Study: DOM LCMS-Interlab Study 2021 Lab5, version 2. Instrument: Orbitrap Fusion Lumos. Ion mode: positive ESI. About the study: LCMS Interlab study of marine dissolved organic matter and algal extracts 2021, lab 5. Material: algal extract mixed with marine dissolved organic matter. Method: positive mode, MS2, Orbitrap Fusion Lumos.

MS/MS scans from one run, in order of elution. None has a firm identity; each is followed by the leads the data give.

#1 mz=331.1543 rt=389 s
strong (>30%): 198.1850 285.1483 [C18H21O3+ (CH2O2 lost)] 313.1432 [C19H21O4+ (H2O lost)] 331.1538 [C19H23O5+ (precursor)]
medium (5-30%): 95.0852 [C7H11+] 101.0594 [C5H9O2+] 169.1010 [C13H13+ (C6H10O5 lost)] 183.1166 [C14H15+ (C5H8O5 lost)] 211.1115 [C15H15O+ (C4H8O4 lost)] 225.1271 [C16H17O+ (C3H6O4 lost)] 229.1220 [C15H17O2+ (C4H6O3 lost)] 243.1015 [C15H15O3+ (C4H8O2 lost)] 243.1376 [C16H19O2+ (C3H4O3 lost)] 253.1223 [C17H17O2+ (C2H6O3 lost)] 257.1534 [C17H21O2+ (C2H2O3 lost)] 267.1378 [C18H19O2+ (CH2O2 + H2O lost)] 271.1326 [C17H19O3+ (C2H4O2 lost)] 313.1795
-> Ion formula C19H23O5+; adduct and structure open. Confidence 1.00.

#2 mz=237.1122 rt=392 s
strong (>30%): 133.1011 [C10H13+ (C3H4O4 lost)] 161.0961 [C11H13O+ (C2H4O3 lost)] 175.1117 [C12H15O+ (CH2O3 lost)] 179.1066 [C11H15O2+ (C2H2O2 lost)] 193.1223 [C12H17O2+ (CO2 lost)] 203.1066 221.1171
medium (5-30%): 81.0697 [C6H9+ (C7H8O4 lost)] 97.0646 [C6H9O+ (C7H8O3 lost)] 105.0698 [C8H9+ (C5H8O4 lost)] 107.0854 [C8H11+ (C5H6O4 lost)] 109.0647 [C7H9O+ (C6H8O3 lost)] 119.0854 [C9H11+ (C4H6O4 lost)] 123.0804 [C8H11O+ (C5H6O3 lost)] 125.0597 [C7H9O2+ (C6H8O2 lost)] 137.0596 [C8H9O2+ (C5H8O2 lost)] 151.1117 [C10H15O+ (C3H2O3 lost)] 157.1011 [C12H13+ (CH4O4 lost)]
-> Ion formula C13H17O4+; adduct and structure open. Confidence 0.99.

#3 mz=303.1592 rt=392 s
strong (>30%): 177.0908 [C11H13O2+ (C7H10O2 lost)] 195.1014 [C11H15O3+ (C7H8O lost)] 237.1119 [C13H17O4+ (C5H6 lost)]
medium (5-30%): 111.0440 [C6H7O2+ (C12H16O2 lost)] 121.0646 [C8H9O+ (C10H14O3 lost)] 149.0960 [C10H13O+ (C8H10O3 lost)] 163.0752 [C10H11O2+ (C8H12O2 lost)] 181.0857 [C10H13O3+ (C8H10O lost)] 193.0858 [C11H13O3+ (C7H10O lost)] 205.0857 [C12H13O3+ (C6H10O lost)] 209.1171 [C12H17O3+ (C6H6O lost)] 223.0963 [C12H15O4+ (C6H8 lost)] 269.1381
weak (<5%): 115.0388 131.0854 159.0804 219.1013 255.1224
-> Ion formula probably C18H23O4+. Confidence 0.84.

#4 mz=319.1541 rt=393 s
strong (>30%): 259.1315 [C16H19O3+ (C2H4O2 lost)] 301.1416 319.1520 [C18H23O5+ (precursor)]
medium (5-30%): 157.1004 [C12H13+ (C6H10O5 lost)] 171.1158 [C13H15+ (C5H8O5 lost)] 173.0951 [C12H13O+ (C6H10O4 lost)] 185.0950 [C13H13O+ (C5H10O4 lost)] 199.1105 [C14H15O+ (C4H8O4 lost)] 213.0897 [C14H13O2+ (C4H10O3 lost)] 213.1262 [C15H17O+ (C3H6O4 lost)] 227.1053 [C15H15O2+ (C3H8O3 lost)] 231.1365 [C15H19O2+ (C3H4O3 lost)] 241.1209 [C16H17O2+ (C2H6O3 lost)] 245.1158 [C15H17O3+ (C3H6O2 lost)] 255.1365 [C17H19O2+ (CH2O2 + H2O lost)] 259.0947 273.1470 [C17H21O3+ (CH2O2 lost)] 283.1311
-> Ion formula C18H23O5+; adduct and structure open. Confidence 1.00.

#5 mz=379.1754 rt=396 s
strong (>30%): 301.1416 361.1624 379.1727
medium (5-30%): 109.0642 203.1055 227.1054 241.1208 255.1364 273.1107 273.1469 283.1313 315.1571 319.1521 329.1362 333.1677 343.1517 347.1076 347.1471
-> C20H27O7+; most likely C20H26O7 as [M+H]+. No structure assigned.

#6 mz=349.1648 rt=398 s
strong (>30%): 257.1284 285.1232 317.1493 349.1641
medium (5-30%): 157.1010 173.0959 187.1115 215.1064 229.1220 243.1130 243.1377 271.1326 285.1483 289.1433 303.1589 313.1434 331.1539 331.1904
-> C19H25O6+; most likely C19H24O6 as [M+H]+. No structure assigned. Some main peaks are unassigned, so the spectrum may be mixed.

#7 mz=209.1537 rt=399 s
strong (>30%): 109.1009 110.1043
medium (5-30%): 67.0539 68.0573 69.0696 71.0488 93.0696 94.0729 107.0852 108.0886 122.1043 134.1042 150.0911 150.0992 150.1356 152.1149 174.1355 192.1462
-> Ion formula probably C13H21O2+. Some main peaks are unassigned, so the spectrum may be mixed.

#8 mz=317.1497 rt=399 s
strong (>30%): 257.1283 [C15H17N2O2+ (C2H4O2 lost)] 285.1232 [C16H17N2O3+ (CH4O lost)]
medium (5-30%): 212.1069 [C14H14NO+ (C3H7NO3 lost)] 229.1334 [C14H17N2O+ (C3H4O3 lost)] 243.1127 [C14H15N2O2+ (C3H6O2 lost)] 317.1495 [C17H21N2O4+ (precursor)]
weak (<5%): 138.0913 148.0392 214.1225 215.0815 228.0891 229.0970 240.1016 242.1047
-> C17H21N2O4+; most likely C17H20N2O4 as [M+H]+. No structure assigned. Confidence 0.83.

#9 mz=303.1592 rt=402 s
strong (>30%): 229.0963 243.1369 [C16H19O2+ (C2H4O2 lost)] 257.1525 [C17H21O2+ (CH2O2 lost)] 285.1473 [C18H21O3+ (H2O lost)] 303.1577 [C18H23O4+ (precursor)]
medium (5-30%): 69.0331 [C4H5O+] 169.1005 [C13H13+ (C5H10O4 lost)] 173.0953 [C12H13O+ (C6H10O3 lost)] 183.1159 [C14H15+ (C4H8O4 lost)] 187.1109 [C13H15O+ (C5H8O3 lost)] 197.1316 [C15H17+ (C3H6O4 lost)] 201.0903 [C13H13O2+ (C5H10O2 lost)] 215.1058 [C14H15O2+ (C4H8O2 lost)] 229.1212 [C15H17O2+ (C3H6O2 lost)] 231.1005 [C14H15O3+ (C4H8O lost)] 243.1003 [C15H15O3+ (C3H8O lost)] 257.1158 [C16H17O3+ (C2H6O lost)] 257.1278
-> Ion formula C18H23O4+; adduct and structure open. Confidence 1.00.

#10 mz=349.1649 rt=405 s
strong (>30%): 303.1571 331.1517 349.1619 [C19H25O6+ (precursor)]
medium (5-30%): 123.0797 [C8H11O+] 133.1003 [C10H13+] 135.0796 [C9H11O+] 177.0899 [C11H13O2+ (C8H12O4 lost)] 187.1106 [C13H15O+ (C6H10O5 lost)] 215.1054 [C14H15O2+ (C5H10O4 lost)] 229.1209 [C15H17O2+ (C4H8O4 lost)] 243.1364 [C16H19O2+ (C3H6O4 lost)] 257.1156 257.1520 271.1311 285.1467 289.1414 313.1413 331.1886
-> Ion formula C19H25O6+; adduct and structure open. Confidence 1.00.

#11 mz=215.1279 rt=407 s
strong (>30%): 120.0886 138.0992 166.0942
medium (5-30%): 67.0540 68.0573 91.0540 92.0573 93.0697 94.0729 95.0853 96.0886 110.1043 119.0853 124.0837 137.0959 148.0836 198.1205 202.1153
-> C11H19O4+; most likely C11H18O4 as [M+H]+. No structure assigned. Some main peaks are unassigned, so the spectrum may be mixed.

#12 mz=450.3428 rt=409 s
strong (>30%): 288.2895 [C17H38NO2+ (C6H10O5 lost)] 450.3427 [C23H48NO7+ (precursor)]
medium (5-30%): 85.0280 [C4H5O2+] 106.0858 [C4H12NO2+] 270.2788 [C17H36NO+ (C6H12O6 lost)] 369.1700 383.1486 387.1805 397.1639 415.1750 415.2119 432.2040 433.1856
weak (<5%): 99.0435 [C5H7O2+] 107.0851 [C8H11+] 341.1747 373.1646 433.2215
-> C23H48NO7+; most likely C23H47NO7 as [M+H]+. No structure assigned. Confidence 0.76.

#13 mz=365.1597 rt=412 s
strong (>30%): 203.1062 [C13H15O2+ (C6H10O5 lost)] 245.1168 [C15H17O3+ (C4H8O4 lost)] 273.1117 [C16H17O4+ (C3H8O3 lost)] 287.1273 [C17H19O4+ (C2H6O3 lost)] 305.1378 [C17H21O5+ (C2H4O2 lost)] 347.1483 [C19H23O6+ (H2O lost)] 347.1849 365.1579 [C19H25O7+ (precursor)]
medium (5-30%): 145.1008 [C11H13+] 149.0594 [C9H9O2+] 227.1063 [C15H15O2+ (C4H10O5 lost)] 241.1218 [C16H17O2+ (C3H8O5 lost)] 259.1325 [C16H19O3+ (C3H6O4 lost)] 291.1222 [C16H19O5+ (C3H6O2 lost)] 301.1428 [C18H21O4+ (CH2O2 + H2O lost)] 319.1534 [C18H23O5+ (CH2O2 lost)] 329.1742 333.1328 [C18H21O6+ (CH4O lost)]
-> C19H25O7+; most likely C19H24O7 as [M+H]+. No structure assigned. Confidence 0.71.

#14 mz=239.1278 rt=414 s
strong (>30%): 81.0696 [C6H9+ (C7H10O4 lost)] 83.0488 [C5H7O+ (C8H12O3 lost)] 93.0697 [C7H9+ (C6H10O4 lost)] 111.0438 [C6H7O2+ (C7H12O2 lost)] 115.0387 [C5H7O3+ (C8H12O lost)] 121.1009 [C9H13+ (C4H6O4 lost)] 163.1115 [C11H15O+ (C2H4O3 lost)] 181.1220 [C11H17O2+ (C2H2O2 lost)] 191.1064 [C12H15O2+ (CH4O2 lost)] 209.1170 [C12H17O3+ (CH2O lost)]
medium (5-30%): 55.0177 [C3H3O+ (C10H16O3 lost)] 67.0540 [C5H7+ (C8H12O4 lost)] 107.0853 [C8H11+ (C5H8O4 lost)] 111.0802 [C7H11O+ (C6H8O3 lost)] 135.1166 [C10H15+ (C3H4O4 lost)] 153.1272 [C10H17O+ (C3H2O3 lost)] 195.1167 213.1272
-> Ion formula probably C13H19O4+. Confidence 0.74.

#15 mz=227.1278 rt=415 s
strong (>30%): 55.0541 [C4H7+ (C8H12O4 lost)] 67.0540 [C5H7+ (C7H12O4 lost)] 69.0696 [C5H9+ (C7H10O4 lost)] 79.0540 [C6H7+ (C6H12O4 lost)] 81.0696 [C6H9+ (C6H10O4 lost)] 83.0852 [C6H11+ (C6H8O4 lost)] 93.0696 [C7H9+ (C5H10O4 lost)] 95.0853 [C7H11+ (C5H8O4 lost)] 107.0853 [C8H11+ (C4H8O4 lost)] 111.0438 [C6H7O2+ (C6H12O2 lost)] 121.1009 [C9H13+ (C3H6O4 lost)] 135.1166 [C10H15+ (C2H4O4 lost)] 149.0959 [C10H13O+ (C2H6O3 lost)] 163.1115 [C11H15O+ (CH2O2 + H2O lost)] 164.1514 177.0907 [C11H13O2+ (CH6O2 lost)] 181.1778 195.1014 [C11H15O3+ (CH4O lost)]
-> C12H19O4+; most likely C12H18O4 as [M+H]+. No structure assigned. Confidence 0.85.
